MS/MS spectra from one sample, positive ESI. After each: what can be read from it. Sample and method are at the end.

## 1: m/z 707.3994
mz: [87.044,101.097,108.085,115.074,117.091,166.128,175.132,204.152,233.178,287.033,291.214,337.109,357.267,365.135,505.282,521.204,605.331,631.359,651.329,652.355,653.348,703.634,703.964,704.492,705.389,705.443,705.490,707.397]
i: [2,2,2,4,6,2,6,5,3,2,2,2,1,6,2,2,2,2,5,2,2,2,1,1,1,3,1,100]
By mass alone: 117.091 C6H13O2+, 87.044 C4H7O2+. It comes off at 497 s.

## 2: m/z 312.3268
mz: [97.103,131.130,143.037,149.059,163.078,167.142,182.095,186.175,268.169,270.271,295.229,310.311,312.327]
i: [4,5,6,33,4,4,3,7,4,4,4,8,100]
Ion formula probably C20H42NO+. A better scan would help confirm this. It comes off at 497 s.

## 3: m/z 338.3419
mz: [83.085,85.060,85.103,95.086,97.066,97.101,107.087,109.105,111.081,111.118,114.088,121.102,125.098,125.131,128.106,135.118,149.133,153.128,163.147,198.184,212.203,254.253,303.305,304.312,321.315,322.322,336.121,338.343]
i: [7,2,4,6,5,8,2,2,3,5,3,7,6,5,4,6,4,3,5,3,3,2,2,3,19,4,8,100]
Probably FA 22:1 amide, C22H43NO, as [M+H]+. It comes off at 498 s.
Fragment ions: m/z 83.085 C6H11+; m/z 95.086 C7H11+; m/z 97.101 C7H13+; m/z 111.081 C7H11O+; m/z 121.102 C9H13+; m/z 128.106 C7H14NO+; m/z 149.133 C11H17+; m/z 153.128 C10H17O+; m/z 303.305 C22H39+ (H2O + NH3 lost); m/z 321.315 C22H41O+ (NH3 lost); m/z 338.343 C22H44NO+ precursor

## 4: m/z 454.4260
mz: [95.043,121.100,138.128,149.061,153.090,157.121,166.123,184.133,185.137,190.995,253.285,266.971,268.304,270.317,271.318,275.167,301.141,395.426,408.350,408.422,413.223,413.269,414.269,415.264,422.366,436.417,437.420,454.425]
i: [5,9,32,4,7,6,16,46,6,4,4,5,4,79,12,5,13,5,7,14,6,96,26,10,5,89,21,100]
Likely formula C28H55NO3 ([M+H]+, ion C28H56NO3+). It comes off at 498 s.

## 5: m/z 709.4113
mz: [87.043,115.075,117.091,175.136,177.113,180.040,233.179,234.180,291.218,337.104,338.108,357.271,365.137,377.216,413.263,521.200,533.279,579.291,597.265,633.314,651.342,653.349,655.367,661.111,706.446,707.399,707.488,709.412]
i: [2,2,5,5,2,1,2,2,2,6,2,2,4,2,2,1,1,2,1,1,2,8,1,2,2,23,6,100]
Neutral losses: C4H8 to 653.349. By mass alone: 117.091 C6H13O2+. It comes off at 498 s.

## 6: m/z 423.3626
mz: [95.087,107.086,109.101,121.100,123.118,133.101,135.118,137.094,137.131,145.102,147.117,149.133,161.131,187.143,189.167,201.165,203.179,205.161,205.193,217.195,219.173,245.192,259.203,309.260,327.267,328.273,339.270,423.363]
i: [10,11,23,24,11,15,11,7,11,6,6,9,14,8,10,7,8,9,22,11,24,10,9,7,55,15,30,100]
Likely formula C30H46O ([M+H]+, ion C30H47O+). It comes off at 500 s.

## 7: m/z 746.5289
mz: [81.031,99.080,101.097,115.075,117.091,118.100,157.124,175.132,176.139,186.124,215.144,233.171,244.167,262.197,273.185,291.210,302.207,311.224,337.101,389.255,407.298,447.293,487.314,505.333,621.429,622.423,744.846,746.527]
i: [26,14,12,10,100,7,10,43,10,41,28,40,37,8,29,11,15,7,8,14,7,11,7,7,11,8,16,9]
By mass alone: 117.091 C6H13O2+, 115.075 C6H11O2+. It comes off at 502 s.

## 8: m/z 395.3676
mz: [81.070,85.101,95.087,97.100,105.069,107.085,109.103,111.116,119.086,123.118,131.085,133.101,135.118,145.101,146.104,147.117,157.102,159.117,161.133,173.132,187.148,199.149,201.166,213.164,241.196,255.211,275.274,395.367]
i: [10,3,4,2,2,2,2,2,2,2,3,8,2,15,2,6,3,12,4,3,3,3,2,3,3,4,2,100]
Ion formula probably C29H47+. Likely class: Steroids and steroid derivatives. It comes off at 502 s.
Fragment ions: m/z 81.070 C6H9+; m/z 85.101 C6H13+; m/z 105.069 C8H9+; m/z 107.085 C8H11+; m/z 111.116 C8H15+; m/z 119.086 C9H11+; m/z 123.118 C9H15+; m/z 131.085 C10H11+; m/z 133.101 C10H13+; m/z 145.101 C11H13+; m/z 147.117 C11H15+; m/z 157.102 C12H13+; m/z 159.117 C12H15+; m/z 173.132 C13H17+; m/z 187.148 C14H19+; m/z 199.149 C15H19+; m/z 213.164 C16H21+; m/z 241.196 C18H25+; m/z 255.211 C19H27+; m/z 275.274 C20H35+; m/z 395.367 C29H47+ precursor
Candidates, with the chance of each: Ikshusterol, CCC(CCC(C)C1CCC2C3C(O)C=C4CC(O)CCC4(C)C3CCC12C)C(C)C as [M+H-2H2O]+, p=19%; Stigmast-4-ene-3,6-diol, CCC(CCC(C)C1CCC2C3CC(O)C4=CC(O)CCC4(C)C3CCC12C)C(C)C as [M+H-2H2O]+, p=4%; CCC(CCC(C)C1CCC2C3C=CC4=CC=CCC4(C)C3CCC12C)C(C)C as [M+H]+, p=4%; other, p=73%

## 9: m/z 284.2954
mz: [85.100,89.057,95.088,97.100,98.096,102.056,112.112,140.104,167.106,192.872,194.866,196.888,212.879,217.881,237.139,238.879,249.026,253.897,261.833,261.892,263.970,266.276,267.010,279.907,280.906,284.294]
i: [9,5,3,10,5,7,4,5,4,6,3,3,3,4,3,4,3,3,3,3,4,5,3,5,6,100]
Ion formula probably C18H38NO+. A better scan would help confirm this. It comes off at 502 s.

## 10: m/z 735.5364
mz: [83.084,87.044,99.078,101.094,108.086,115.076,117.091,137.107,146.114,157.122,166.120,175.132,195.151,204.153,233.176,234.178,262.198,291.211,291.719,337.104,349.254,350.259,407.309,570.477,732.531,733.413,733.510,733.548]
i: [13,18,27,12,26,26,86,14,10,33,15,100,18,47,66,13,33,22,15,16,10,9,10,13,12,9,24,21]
By mass alone: 157.122 C9H17O2+, 137.107 C8H13N2+, 117.091 C6H13O2+, 115.076 C6H11O2+, 87.044 C4H7O2+. It comes off at 505 s.

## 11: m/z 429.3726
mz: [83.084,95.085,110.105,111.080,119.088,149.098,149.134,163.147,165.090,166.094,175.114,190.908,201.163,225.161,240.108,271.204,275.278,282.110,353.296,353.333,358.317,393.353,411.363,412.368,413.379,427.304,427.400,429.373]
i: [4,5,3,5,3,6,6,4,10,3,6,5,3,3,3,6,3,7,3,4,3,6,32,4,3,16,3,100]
Ion formula C29H49O2+; adduct and structure open. It comes off at 508 s.

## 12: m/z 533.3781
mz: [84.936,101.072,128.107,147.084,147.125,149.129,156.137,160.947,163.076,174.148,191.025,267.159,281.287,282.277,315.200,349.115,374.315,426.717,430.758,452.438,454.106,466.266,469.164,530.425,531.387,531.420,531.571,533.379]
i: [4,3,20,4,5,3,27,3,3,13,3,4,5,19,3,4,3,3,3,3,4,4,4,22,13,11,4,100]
By mass alone: 149.129 C6H17N2O2+, 128.107 C7H14NO+. It comes off at 508 s.

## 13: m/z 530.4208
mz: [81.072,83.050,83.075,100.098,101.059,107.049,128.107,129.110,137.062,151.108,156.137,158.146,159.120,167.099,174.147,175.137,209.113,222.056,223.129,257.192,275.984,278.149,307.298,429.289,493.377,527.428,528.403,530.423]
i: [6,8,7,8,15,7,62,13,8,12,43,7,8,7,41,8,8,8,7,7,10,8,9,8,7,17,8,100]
Ion formula probably C33H56NO4+. It comes off at 509 s.

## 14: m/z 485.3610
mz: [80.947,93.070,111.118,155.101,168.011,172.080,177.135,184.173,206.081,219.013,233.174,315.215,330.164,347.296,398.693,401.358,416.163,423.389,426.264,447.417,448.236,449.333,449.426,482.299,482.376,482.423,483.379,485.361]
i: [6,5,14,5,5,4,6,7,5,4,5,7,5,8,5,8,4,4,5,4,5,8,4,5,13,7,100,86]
Ion formula probably C29H50NaO4+. Another ion of the same compound would help confirm this. It comes off at 509 s.

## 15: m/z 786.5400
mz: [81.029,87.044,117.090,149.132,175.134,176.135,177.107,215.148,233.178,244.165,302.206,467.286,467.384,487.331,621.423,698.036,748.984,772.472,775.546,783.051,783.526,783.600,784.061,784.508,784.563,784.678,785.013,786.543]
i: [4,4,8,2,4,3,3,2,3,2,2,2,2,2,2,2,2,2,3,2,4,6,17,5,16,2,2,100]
Ion formula probably C44H78NNaO7P+. Another ion of the same compound would help confirm this. It comes off at 510 s.

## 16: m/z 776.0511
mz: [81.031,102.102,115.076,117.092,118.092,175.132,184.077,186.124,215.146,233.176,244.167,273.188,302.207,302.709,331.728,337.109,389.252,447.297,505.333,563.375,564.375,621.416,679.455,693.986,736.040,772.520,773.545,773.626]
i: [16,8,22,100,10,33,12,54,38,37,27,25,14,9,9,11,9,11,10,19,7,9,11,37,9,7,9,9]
By mass alone: 115.076 C6H11O2+, 102.102 C4H12N3+. It comes off at 512 s.

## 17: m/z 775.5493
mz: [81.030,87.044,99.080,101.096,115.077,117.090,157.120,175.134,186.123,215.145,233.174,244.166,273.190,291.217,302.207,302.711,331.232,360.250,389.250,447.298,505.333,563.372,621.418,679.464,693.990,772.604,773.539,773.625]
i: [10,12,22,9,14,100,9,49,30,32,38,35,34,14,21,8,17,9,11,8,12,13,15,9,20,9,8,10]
By mass alone: 101.096 C6H13O+, 99.080 C6H11O+, 87.044 C4H7O2+. It comes off at 513 s.

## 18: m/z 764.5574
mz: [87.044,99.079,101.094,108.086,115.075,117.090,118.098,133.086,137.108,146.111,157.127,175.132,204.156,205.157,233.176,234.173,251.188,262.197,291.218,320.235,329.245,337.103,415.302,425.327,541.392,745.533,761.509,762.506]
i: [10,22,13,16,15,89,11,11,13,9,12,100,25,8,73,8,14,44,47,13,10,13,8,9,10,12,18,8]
Ion formula probably C44H79NO7P+. A better scan would help confirm this. It comes off at 513 s.

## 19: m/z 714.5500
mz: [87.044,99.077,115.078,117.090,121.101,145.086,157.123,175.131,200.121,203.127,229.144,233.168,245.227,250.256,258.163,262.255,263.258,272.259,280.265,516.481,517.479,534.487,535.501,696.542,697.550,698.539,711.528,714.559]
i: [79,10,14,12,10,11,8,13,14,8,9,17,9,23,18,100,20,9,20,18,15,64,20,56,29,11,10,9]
Ion formula C40H76NO9+; adduct and structure open. A better scan would help confirm this. It comes off at 514 s.

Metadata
Organism: Homo sapiens
Mass spectrometer: maXis
Study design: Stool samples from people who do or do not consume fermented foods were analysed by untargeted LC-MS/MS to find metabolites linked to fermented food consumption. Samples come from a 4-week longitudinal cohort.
Sample metadata: material: feces
Project: Danone fermentation study
